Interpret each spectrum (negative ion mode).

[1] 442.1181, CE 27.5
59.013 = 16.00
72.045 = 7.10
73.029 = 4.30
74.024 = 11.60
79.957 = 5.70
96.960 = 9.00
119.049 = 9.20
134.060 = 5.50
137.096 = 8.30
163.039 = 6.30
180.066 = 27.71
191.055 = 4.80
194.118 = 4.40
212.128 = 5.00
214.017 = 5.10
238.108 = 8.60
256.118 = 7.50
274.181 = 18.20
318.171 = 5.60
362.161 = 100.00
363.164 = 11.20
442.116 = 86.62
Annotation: Mass differences fit SO3 to 362.161. By mass alone: 74.024 C2H4NO2-, 72.045 C3H6NO-.

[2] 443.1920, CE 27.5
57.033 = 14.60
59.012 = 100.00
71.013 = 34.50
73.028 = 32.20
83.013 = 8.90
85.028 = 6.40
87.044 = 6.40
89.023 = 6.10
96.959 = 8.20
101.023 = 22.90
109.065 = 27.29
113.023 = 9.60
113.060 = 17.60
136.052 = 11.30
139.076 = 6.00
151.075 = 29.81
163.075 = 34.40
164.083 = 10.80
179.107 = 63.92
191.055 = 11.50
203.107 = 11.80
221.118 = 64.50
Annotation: Likely formula C21H32O10 ([M-H]-, ion C21H31O10-).

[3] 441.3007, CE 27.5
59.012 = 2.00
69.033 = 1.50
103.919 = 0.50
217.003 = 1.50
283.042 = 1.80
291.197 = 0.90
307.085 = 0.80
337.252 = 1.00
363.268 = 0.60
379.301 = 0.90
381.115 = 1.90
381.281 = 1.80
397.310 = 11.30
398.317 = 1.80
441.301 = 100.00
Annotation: Composition C28H41O4-; not identified further.

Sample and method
Source given for the study: Vachellia farnesiana
Mass spectrometer: Q Exactive
Data set: Reference metabolome of Vachellia farnesiana, several tissues, redundant spectra removed
